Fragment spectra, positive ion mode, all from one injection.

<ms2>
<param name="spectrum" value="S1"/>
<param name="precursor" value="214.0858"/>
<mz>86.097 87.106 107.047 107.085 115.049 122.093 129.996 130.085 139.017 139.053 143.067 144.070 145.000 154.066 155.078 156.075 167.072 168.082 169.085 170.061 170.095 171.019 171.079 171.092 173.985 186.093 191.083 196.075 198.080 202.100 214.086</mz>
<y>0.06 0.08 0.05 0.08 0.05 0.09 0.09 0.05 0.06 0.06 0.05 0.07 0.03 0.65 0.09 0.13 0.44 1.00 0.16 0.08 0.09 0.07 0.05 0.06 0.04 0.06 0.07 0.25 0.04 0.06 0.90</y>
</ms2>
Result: C13H12NO2+; most likely C13H11NO2 as [M+H]+. No structure assigned. Elutes at 1.7 min.

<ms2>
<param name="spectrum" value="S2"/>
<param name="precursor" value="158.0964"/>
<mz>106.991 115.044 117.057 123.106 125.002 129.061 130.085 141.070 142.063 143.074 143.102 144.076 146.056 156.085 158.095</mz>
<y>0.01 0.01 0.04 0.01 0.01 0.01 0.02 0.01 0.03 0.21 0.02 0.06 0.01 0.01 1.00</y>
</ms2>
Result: The ion is C11H12N+. This scan alone may not settle the call. Elutes at 1.7 min.

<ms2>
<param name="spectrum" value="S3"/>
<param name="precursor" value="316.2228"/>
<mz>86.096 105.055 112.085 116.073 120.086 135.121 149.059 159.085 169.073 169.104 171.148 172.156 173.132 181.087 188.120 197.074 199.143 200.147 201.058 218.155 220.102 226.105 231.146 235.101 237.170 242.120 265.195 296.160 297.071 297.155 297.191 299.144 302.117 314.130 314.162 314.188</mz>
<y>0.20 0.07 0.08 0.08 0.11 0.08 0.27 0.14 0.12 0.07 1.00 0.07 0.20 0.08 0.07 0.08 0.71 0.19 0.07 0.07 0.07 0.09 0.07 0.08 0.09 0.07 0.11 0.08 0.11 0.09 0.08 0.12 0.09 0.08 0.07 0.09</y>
<annotation>"C5H12N+" "C4H9O3+" "" "" "" "" "C9H9O2+" "" "C8H11NO3+•" "" "C9H19N2O+" "" "C13H17+" "" "" "" "C10H19N2O2+" "" "" "" "" "" "" "" "" "" "" "" "" "" "" "" "" "" "" ""</annotation>
</ms2>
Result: C15H30N3O4+; most likely C15H29N3O4 as [M+H]+. No structure assigned. Elutes at 1.8 min.
Chance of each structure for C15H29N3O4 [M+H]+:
0.19 CC(C)C(N)C(=O)NC(C(=O)NC(C(=O)O)C(C)C)C(C)C
0.81 something else

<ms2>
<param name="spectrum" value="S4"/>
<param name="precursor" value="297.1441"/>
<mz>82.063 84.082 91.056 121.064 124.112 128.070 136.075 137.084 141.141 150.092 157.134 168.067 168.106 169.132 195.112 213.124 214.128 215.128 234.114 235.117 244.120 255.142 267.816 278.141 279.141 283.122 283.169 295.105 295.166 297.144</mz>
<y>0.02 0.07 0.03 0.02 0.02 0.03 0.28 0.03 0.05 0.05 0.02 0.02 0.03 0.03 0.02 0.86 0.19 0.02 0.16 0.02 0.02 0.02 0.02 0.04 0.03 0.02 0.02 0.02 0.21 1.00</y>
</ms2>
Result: Ranked ion formulas (unconfirmed): C14H21N2O5+ 0.12. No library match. Elutes at 2.0 min.

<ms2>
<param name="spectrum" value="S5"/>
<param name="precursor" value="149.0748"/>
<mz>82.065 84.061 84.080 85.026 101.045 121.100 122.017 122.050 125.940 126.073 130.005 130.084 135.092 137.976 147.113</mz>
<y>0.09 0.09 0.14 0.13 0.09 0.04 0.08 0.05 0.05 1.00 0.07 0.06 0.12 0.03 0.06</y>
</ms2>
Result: Low-mass fragments fit 84.080 C5H10N+. No formula scored well. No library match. Elutes at 2.0 min.

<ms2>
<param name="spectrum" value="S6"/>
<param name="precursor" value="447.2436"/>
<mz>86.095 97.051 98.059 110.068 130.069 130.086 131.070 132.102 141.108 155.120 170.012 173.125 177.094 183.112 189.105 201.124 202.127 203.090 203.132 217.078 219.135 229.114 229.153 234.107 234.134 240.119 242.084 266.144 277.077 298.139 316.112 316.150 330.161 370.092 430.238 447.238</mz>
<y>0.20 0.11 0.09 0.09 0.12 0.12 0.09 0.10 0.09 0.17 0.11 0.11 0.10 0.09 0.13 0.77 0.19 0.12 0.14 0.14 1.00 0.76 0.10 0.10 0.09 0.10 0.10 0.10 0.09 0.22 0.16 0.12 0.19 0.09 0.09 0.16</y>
<annotation>"C5H12N+" "" "C5H8NO+" "" "" "C6H12NO2+" "C6H11O3+" "C6H14NO2+" "" "" "" "" "" "C9H15N2O2+" "" "C9H17N2O3+" "" "C9H15O5+" "" "" "C12H17N3O+•" "C5H17N4O6+" "C11H21N2O3+" "C8H16N3O5+" "C10H20NO5+" "C7H18N3O6+" "" "" "C8H13N4O7+" "C13H20N3O5+" "C12H18N3O7+" "C13H22N3O6+" "" "" "" ""</annotation>
</ms2>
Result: C19H35N4O8+; most likely C19H34N4O8 as [M+H]+. No structure assigned. This scan alone may not settle the call. Elutes at 2.1 min.

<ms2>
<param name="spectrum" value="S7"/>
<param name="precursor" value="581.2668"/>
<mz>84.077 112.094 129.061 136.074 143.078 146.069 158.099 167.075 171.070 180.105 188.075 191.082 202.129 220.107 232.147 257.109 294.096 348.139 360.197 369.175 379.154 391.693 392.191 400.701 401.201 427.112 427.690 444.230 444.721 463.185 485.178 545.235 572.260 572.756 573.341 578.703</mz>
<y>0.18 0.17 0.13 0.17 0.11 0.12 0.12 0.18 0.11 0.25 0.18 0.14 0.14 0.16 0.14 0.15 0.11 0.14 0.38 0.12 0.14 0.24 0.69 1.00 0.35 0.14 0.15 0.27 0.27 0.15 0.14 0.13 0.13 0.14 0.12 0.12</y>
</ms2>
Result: Neutral losses: C6H12O6 to 401.201. No formula scored well. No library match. Elutes at 2.1 min.

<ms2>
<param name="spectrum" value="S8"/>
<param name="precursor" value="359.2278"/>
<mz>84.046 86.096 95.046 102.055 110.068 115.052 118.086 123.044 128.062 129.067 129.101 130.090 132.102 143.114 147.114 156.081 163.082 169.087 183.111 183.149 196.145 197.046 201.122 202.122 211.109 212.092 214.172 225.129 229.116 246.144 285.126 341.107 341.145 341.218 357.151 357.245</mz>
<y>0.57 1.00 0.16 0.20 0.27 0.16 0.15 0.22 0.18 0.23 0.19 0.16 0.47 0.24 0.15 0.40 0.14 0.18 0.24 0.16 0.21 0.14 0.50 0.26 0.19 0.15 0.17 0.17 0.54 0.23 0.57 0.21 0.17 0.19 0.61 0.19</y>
<annotation>"" "C5H12N+" "" "C4H8NO2+" "" "" "C5H12NO2+" "C7H7O2+" "C10H8+•" "" "C6H13N2O+" "" "C6H14NO2+" "" "" "C11H10N+" "C4H11N4O3+" "C12H11N+•" "C9H15N2O2+" "C10H19N2O+" "" "" "C9H17N2O3+" "C13H16NO+" "C13H13N3+•" "C10H14NO4+" "" "" "" "C10H20N3O4+" "" "" "" "C16H29N4O4+" "" ""</annotation>
</ms2>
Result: Best ion formula, uncertain: C16H31N4O5+. Elutes at 2.1 min.
Chance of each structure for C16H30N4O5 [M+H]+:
0.15 Leu-Asn-Ile, CCC(C)C(NC(=O)C(CC(N)=O)NC(=O)C(N)CC(C)C)C(=O)O
0.11 Leu-Asn-Leu, CC(C)CC(N)C(=O)NC(CC(N)=O)C(=O)NC(CC(C)C)C(=O)O
0.05 Ile-Asn-Leu, CCC(C)C(N)C(=O)NC(CC(N)=O)C(=O)NC(CC(C)C)C(=O)O
0.04 Ile-Asn-Ile, CCC(C)C(N)C(=O)NC(CC(N)=O)C(=O)NC(C(=O)O)C(C)CC
0.65 something else

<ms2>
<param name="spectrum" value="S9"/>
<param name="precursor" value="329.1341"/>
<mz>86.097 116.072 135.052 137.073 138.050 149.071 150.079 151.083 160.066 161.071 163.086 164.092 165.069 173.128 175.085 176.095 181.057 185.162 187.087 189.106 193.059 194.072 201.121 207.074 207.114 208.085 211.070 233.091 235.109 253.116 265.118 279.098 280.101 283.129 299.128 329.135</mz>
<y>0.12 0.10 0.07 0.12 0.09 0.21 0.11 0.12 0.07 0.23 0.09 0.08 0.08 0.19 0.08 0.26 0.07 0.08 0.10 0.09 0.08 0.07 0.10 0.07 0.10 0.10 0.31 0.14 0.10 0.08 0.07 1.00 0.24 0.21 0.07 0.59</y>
<annotation>"" "" "" "" "" "C8H9N2O+" "C8H10N2O+•" "" "" "C9H9N2O+" "C9H11N2O+" "C6H14NO4+" "C13H9+" "C8H17N2O2+" "C10H11N2O+" "C10H12N2O+•" "" "" "C11H11N2O+" "" "" "" "C9H17N2O3+" "" "C11H15N2O2+" "" "C9H11N2O4+" "C12H13N2O3+" "" "C12H17N2O4+" "C13H17N2O4+" "C13H15N2O5+" "" "C13H19N2O5+" "" "C14H21N2O7+ (precursor)"</annotation>
</ms2>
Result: C14H21N2O7+; most likely C14H20N2O7 as [M+H]+. No structure assigned. Elutes at 2.2 min.
Chance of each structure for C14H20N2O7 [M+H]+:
0.21 CC=C(NC1=C(OC)C(=NCC(=O)O)CC(O)(CO)C1)C(=O)O
0.07 COC1=C(NC(C(=O)O)C(C)O)C=C(CO)CC1=NCC(=O)O (in silico)
0.72 something else

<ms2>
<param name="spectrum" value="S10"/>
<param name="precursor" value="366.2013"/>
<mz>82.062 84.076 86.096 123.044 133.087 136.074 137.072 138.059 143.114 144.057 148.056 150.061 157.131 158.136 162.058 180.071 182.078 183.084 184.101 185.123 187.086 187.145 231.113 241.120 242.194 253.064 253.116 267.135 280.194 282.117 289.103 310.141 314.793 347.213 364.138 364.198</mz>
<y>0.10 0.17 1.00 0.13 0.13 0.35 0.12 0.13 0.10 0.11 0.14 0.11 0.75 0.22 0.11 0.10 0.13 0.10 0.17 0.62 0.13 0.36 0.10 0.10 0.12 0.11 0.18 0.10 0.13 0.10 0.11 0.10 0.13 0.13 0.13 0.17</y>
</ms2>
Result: Best ion formula, uncertain: C18H28N3O5+. Elutes at 2.2 min.

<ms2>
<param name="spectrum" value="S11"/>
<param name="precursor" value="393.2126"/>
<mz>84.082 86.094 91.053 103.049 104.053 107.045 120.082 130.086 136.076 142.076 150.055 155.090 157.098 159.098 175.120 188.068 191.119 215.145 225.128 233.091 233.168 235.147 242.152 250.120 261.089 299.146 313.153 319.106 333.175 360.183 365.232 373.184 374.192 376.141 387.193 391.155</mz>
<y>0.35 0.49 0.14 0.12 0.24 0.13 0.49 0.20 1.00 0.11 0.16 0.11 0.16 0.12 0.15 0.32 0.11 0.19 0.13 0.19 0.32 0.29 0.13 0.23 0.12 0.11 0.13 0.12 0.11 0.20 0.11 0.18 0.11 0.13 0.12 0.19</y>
<annotation>"" "" "C7H7+" "C3H7N2O2+" "" "C2H7N2O3+" "" "C6H12NO2+" "C8H10NO+" "C11H10+•" "C8H8NO2+" "" "C7H13N2O2+" "" "" "" "" "" "C16H17O+" "C12H13N2O3+" "" "" "C16H20NO+" "C17H16NO+" "C16H11N3O+•" "C13H21N3O5+•" "C18H21N2O3+" "" "" "" "" "" "C19H26N4O4+•" "" "" ""</annotation>
</ms2>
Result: Best ion formula, uncertain: C19H29N4O5+. This spectrum alone may not be enough to confirm it. Elutes at 2.2 min.

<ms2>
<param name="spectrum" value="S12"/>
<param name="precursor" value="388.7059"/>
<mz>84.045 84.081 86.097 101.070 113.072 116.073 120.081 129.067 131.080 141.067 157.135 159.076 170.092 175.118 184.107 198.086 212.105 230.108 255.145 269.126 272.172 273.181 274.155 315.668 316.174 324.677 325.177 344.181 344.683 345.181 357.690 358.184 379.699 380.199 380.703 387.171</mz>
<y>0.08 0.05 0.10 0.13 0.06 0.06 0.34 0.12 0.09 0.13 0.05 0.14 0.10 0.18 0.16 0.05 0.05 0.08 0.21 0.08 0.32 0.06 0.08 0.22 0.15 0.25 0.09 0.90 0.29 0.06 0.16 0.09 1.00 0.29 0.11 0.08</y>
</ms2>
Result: Low-mass fragments fit 131.080 C5H11N2O2+, 120.081 C8H10N+, 101.070 C4H9N2O+, 86.097 C5H12N+, 84.081 C5H10N+, 84.045 C4H6NO+. Commonly read as 120.081 (phenylalanine immonium), though other structures fit. No formula scored well. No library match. Elutes at 2.2 min.

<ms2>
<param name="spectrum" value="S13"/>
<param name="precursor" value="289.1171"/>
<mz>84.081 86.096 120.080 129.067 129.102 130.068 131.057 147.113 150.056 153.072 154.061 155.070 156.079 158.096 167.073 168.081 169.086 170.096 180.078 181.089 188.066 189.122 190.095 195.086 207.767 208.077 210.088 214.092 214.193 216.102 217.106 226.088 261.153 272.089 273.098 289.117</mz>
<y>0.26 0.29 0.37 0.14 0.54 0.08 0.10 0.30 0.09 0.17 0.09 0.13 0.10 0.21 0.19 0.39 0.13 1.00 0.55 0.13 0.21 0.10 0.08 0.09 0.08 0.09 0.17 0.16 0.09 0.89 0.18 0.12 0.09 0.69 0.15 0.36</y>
<annotation>"C5H10N+" "C5H12N+" "C8H10N+" "" "" "" "" "" "" "" "" "C8H11O3+" "" "C11H12N+" "C12H9N+•" "C12H10N+" "" "C12H12N+" "C10H12O3+•" "C13H11N+•" "" "" "" "" "" "" "C11H14O4+•" "" "" "C13H14NO2+" "" "" "" "C15H14NO4+" "C15H15NO4+•" "C15H17N2O4+ (precursor)"</annotation>
</ms2>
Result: C15H17N2O4+; most likely C15H16N2O4 as [M+H]+. No structure assigned. Elutes at 2.2 min.
Chance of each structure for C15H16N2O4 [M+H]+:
0.22 O=C(O)CCC1NC(C(=O)O)Cc2c1[nH]c1ccccc21
0.78 something else

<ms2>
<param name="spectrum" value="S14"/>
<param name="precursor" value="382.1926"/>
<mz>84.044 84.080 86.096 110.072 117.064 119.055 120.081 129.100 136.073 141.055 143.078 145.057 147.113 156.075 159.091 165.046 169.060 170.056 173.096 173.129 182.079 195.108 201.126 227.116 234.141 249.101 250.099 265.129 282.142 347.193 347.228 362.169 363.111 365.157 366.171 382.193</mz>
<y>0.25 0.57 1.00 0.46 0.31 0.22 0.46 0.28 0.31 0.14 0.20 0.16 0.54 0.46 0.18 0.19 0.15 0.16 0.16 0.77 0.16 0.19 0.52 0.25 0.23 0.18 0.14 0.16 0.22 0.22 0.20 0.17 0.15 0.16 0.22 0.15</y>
<annotation>"C4H6NO+" "C5H10N+" "C5H12N+" "" "" "" "C8H10N+" "" "C6H11NNaO+" "C7H9O3+" "C4H12N2NaO2+" "" "" "" "C10H11N2+" "" "C7H9N2O3+" "" "C12H13O+" "" "C7H13NNaO3+" "C8H16N2NaO2+" "C14H17O+" "C14H15N2O+" "" "" "C6H17N3NaO6+" "" "C11H21N3NaO4+" "" "" "" "" "" "" "C16H29N3NaO6+ (precursor)"</annotation>
</ms2>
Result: Best ion formula, uncertain: C16H29N3NaO6+. Another ion of the same compound would help confirm this. Elutes at 2.2 min.

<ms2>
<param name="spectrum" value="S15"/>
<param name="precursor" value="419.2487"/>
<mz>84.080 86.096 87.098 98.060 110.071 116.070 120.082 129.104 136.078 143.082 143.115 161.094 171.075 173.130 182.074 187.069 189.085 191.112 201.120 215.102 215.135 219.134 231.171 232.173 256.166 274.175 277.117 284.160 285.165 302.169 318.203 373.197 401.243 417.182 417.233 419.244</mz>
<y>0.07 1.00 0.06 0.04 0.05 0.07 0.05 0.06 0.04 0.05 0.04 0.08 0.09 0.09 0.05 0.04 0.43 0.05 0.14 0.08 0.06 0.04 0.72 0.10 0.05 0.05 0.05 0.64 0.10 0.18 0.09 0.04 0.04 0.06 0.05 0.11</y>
<annotation>"C5H10N+" "C5H12N+" "" "" "C5H8N3+" "C5H10NO2+" "C8H10N+" "" "" "" "" "" "C7H11N2O3+" "" "" "" "" "" "" "C9H15N2O4+" "" "C9H19N2O4+" "C11H23N2O3+" "" "C12H22N3O3+" "C12H24N3O4+" "" "C13H22N3O4+" "" "C13H24N3O5+" "" "" "" "" "" "C18H35N4O7+ (precursor)"</annotation>
</ms2>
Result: Best ion formula, uncertain: C18H35N4O7+. Elutes at 2.3 min.
Chance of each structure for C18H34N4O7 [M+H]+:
0.04 CC(C)CC(NC(=O)C(CO)NC(=O)C(N)C(C)O)C(=O)NC(C(=O)O)C(C)C (in silico)
0.03 CCC(C)C(NC(=O)C(NC(=O)C(N)CO)C(C)O)C(=O)NC(C(=O)O)C(C)C (in silico)
0.03 CCC(C)C(NC(=O)C(CO)NC(=O)C(N)C(C)O)C(=O)NC(C(=O)O)C(C)C (in silico)
0.90 something else

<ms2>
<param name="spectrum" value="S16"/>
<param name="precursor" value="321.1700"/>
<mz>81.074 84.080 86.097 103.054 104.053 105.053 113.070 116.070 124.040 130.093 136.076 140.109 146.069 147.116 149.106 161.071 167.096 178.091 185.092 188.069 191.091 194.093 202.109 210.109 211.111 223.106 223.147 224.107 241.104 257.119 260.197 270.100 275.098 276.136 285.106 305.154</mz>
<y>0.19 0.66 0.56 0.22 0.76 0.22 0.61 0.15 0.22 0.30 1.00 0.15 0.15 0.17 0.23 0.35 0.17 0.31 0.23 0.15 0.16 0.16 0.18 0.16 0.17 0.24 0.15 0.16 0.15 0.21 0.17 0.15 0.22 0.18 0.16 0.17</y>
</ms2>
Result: Low-mass fragments fit 147.116 C11H15+, 136.076 C8H10NO+, 116.070 C5H10NO2+, 113.070 C5H9N2O+, 103.054 C8H7+, 86.097 C5H12N+, 84.080 C5H10N+. Commonly read as 136.076 (tyrosine immonium), 86.097 (leucine or isoleucine immonium), 84.080 (lysine or pipecolate immonium), though other structures fit. No formula scored well. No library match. Elutes at 2.3 min.

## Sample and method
Organism or sample type: Homo sapiens
Mass spectrometer: maXis
Material: feces
Method: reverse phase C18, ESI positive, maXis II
Clinical group: healthy
Extract: methanol-water (1:1)
Title: twin study
MassIVE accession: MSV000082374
